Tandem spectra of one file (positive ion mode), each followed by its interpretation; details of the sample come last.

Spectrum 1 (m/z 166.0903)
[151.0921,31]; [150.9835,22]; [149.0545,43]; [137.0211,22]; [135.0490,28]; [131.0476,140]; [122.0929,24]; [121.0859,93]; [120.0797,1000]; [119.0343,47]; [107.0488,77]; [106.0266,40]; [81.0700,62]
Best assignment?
Ion formula probably C6H16NO2S+. This scan alone may not settle the call. Much of the strong signal is not assigned to this ion. tR 0.5 min.

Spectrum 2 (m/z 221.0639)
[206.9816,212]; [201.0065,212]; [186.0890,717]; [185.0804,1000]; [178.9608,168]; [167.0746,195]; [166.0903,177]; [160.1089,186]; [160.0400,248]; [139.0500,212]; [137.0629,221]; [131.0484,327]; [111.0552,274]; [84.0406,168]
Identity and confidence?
By mass alone: 139.0500 C6H7N2O2+, 111.0552 C5H7N2O+. Formula: undetermined. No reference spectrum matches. tR 0.7 min.

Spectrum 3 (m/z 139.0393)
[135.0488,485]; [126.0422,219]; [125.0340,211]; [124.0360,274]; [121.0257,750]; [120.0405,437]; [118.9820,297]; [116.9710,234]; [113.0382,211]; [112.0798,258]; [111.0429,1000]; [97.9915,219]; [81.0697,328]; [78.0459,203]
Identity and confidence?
Formula: undetermined. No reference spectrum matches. tR 1.0 min.

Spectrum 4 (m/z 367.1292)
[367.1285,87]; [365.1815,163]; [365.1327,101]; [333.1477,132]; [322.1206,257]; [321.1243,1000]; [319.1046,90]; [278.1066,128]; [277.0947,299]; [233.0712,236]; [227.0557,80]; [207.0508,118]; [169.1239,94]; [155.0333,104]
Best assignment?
Ion formula probably C20H19N2O5+. tR 1.7 min.
Peak assignments: m/z 367.1285 C20H19N2O5+ (precursor) | m/z 321.1243 C19H17N2O3+ | m/z 277.0947 C14H15NO5+• | m/z 233.0712 C15H9N2O+ | m/z 155.0333 C7H7O4+

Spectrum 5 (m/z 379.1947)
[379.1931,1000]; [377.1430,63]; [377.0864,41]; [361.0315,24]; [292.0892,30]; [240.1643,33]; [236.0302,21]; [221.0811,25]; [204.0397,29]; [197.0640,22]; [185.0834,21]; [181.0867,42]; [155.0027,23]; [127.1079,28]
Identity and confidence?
Ion formula probably C15H32NaO9+. This ion alone may not settle the call. tR 1.9 min.

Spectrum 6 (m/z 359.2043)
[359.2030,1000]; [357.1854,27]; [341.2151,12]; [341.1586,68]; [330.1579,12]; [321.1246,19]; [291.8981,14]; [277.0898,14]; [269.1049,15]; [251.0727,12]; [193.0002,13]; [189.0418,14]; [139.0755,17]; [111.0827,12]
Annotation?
By mass alone: 139.0755 C8H11O2+. Formula: undetermined. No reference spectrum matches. tR 3.2 min.

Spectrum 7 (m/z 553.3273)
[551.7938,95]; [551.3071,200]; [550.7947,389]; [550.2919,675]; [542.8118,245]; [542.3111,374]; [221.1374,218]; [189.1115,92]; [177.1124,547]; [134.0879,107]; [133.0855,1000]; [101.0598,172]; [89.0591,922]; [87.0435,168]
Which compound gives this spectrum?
By mass alone: 133.0855 C6H13O3+, 101.0598 C5H9O2+, 89.0591 C4H9O2+, 87.0435 C4H7O2+. Often a marker: 133.0855 (polyethylene glycol unit), 89.0591 (polyethylene glycol unit); isomers are possible. Formula: undetermined. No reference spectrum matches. tR 3.2 min.

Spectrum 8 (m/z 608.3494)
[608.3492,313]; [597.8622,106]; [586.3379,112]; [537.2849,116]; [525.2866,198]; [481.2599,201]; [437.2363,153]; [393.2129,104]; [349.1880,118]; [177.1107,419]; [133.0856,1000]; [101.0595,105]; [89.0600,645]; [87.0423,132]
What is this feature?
By mass alone: 133.0856 C6H13O3+, 101.0595 C5H9O2+, 89.0600 C4H9O2+. Often a marker: 133.0856 (polyethylene glycol unit), 89.0600 (polyethylene glycol unit); isomers are possible. Formula: undetermined. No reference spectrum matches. tR 3.3 min.

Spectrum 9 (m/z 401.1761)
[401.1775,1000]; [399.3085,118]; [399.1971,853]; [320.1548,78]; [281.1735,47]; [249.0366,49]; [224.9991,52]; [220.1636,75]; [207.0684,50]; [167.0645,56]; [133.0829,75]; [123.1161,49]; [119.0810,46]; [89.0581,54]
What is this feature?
By mass alone: 123.1161 C9H15+, 119.0810 C4H11N2O2+. Formula: undetermined. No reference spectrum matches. tR 3.5 min.

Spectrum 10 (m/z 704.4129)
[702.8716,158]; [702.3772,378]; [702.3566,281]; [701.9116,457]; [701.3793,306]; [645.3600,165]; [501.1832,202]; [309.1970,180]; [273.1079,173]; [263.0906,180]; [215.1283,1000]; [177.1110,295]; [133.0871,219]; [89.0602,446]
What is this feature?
By mass alone: 89.0602 C4H9O2+. Often a marker: 89.0602 (polyethylene glycol unit); isomers are possible. Formula: undetermined. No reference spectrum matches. tR 4.1 min.

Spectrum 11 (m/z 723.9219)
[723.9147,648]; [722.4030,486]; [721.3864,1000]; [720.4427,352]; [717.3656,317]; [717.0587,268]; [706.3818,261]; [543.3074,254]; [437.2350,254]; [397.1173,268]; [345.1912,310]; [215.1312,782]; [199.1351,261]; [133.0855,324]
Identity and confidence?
By mass alone: 133.0855 C6H13O3+. Often a marker: 133.0855 (polyethylene glycol unit); isomers are possible. Formula: undetermined. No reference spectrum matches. tR 4.1 min.

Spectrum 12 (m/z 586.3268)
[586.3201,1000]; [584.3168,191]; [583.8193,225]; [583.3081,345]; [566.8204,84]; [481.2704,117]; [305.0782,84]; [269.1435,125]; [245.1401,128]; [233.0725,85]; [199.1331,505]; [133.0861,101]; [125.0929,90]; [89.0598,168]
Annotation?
By mass alone: 133.0861 C6H13O3+, 89.0598 C4H9O2+. Often a marker: 133.0861 (polyethylene glycol unit), 89.0598 (polyethylene glycol unit); isomers are possible. Formula: undetermined. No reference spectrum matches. tR 4.2 min.

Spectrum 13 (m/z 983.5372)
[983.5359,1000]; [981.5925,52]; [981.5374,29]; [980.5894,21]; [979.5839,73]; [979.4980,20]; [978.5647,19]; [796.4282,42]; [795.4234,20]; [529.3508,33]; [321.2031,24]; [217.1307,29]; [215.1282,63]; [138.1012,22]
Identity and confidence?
Formula: undetermined. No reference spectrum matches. tR 4.5 min.

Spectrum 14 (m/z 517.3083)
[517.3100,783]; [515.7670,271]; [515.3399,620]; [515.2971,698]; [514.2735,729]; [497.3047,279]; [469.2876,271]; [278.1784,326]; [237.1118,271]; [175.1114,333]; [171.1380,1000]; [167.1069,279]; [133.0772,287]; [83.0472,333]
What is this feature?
By mass alone: 171.1380 C10H19O2+, 167.1069 C10H15O2+. Formula: undetermined. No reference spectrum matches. tR 4.8 min.

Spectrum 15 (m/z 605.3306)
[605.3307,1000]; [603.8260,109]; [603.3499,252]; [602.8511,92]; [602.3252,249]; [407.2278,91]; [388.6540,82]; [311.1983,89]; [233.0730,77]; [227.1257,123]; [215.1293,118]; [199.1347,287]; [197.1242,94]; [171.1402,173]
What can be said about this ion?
Formula: undetermined. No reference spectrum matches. tR 4.8 min.

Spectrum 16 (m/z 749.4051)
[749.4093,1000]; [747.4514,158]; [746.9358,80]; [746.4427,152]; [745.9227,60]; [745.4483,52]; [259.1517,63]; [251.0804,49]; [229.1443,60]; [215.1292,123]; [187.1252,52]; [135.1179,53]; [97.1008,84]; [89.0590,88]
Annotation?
By mass alone: 97.1008 C7H13+, 89.0590 C4H9O2+. Often a marker: 89.0590 (polyethylene glycol unit); isomers are possible. Formula: undetermined. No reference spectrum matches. tR 5.1 min.

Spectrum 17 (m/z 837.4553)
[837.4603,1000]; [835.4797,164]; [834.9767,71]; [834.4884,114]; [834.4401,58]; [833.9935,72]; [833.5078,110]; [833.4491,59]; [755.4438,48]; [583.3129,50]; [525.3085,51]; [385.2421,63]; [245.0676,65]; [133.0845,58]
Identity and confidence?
Formula: undetermined. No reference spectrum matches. tR 5.2 min.

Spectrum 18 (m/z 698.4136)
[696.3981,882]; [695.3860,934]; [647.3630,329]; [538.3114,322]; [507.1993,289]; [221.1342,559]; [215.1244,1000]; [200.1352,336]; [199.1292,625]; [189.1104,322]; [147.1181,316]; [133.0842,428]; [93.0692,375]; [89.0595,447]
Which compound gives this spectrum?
By mass alone: 93.0692 C7H9+, 89.0595 C4H9O2+. Often a marker: 89.0595 (polyethylene glycol unit); isomers are possible. Formula: undetermined. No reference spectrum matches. tR 5.2 min.

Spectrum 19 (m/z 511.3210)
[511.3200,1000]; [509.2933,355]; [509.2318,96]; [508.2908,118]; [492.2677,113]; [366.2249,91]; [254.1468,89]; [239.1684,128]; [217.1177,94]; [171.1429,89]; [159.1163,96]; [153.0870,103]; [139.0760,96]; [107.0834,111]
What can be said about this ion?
By mass alone: 159.1163 C12H15+. Formula: undetermined. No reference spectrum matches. tR 5.2 min.

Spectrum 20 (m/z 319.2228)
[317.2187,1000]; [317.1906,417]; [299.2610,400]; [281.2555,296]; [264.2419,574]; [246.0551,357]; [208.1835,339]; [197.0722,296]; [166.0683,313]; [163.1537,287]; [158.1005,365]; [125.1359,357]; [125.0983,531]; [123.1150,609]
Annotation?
Formula: undetermined. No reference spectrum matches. tR 5.3 min.

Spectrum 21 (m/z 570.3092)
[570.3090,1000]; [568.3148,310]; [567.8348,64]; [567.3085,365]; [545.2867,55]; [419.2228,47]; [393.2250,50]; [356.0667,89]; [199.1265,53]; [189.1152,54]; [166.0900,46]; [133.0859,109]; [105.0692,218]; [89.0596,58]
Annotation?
By mass alone: 133.0859 C6H13O3+, 105.0692 C8H9+, 89.0596 C4H9O2+. Often a marker: 133.0859 (polyethylene glycol unit), 89.0596 (polyethylene glycol unit); isomers are possible. Formula: undetermined. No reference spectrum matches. tR 6.0 min.

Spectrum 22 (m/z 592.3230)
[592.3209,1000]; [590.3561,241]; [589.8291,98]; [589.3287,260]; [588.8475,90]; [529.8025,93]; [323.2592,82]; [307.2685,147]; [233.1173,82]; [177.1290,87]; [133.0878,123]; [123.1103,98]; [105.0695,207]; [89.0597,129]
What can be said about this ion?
By mass alone: 105.0695 C8H9+, 89.0597 C4H9O2+. Often a marker: 89.0597 (polyethylene glycol unit); isomers are possible. Formula: undetermined. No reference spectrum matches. tR 6.0 min.

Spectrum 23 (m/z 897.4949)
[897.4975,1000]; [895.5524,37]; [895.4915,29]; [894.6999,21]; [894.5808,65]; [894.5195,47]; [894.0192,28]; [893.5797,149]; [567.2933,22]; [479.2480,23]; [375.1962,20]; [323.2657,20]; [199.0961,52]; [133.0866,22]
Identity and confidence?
Ion formula probably C48H74NaO14+. This scan alone may not settle the call. tR 6.0 min.

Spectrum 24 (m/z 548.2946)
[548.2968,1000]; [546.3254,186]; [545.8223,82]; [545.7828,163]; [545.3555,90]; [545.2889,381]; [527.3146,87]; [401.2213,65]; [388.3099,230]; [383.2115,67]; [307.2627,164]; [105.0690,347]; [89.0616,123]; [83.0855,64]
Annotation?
By mass alone: 105.0690 C8H9+, 83.0855 C6H11+. Formula: undetermined. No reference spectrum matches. tR 6.0 min.

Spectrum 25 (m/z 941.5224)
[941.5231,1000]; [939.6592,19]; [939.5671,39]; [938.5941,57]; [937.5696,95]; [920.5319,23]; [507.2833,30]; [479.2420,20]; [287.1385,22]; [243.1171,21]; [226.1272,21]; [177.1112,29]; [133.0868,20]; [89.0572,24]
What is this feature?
Ion formula probably C47H77N2O17+. tR 6.0 min.

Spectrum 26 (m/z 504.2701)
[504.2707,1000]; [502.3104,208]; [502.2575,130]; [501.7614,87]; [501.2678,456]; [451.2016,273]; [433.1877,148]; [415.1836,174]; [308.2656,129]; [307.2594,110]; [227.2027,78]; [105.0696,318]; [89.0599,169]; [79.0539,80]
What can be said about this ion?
By mass alone: 105.0696 C8H9+, 89.0599 C4H9O2+, 79.0539 C6H7+. Often a marker: 89.0599 (polyethylene glycol unit); isomers are possible. Formula: undetermined. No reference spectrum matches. tR 6.0 min.

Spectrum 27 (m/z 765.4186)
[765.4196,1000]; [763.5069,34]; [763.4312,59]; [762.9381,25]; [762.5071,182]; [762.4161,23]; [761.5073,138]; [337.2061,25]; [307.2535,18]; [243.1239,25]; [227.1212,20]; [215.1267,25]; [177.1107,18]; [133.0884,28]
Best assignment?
Ion formula probably C42H62NaO11+. This scan alone may not settle the call. tR 6.0 min.

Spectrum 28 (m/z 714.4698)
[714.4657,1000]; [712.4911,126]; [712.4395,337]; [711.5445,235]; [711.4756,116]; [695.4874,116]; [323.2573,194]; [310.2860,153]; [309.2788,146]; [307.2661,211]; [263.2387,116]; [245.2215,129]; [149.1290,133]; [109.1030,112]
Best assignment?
Ion formula probably C38H69NO9P+. tR 9.0 min.
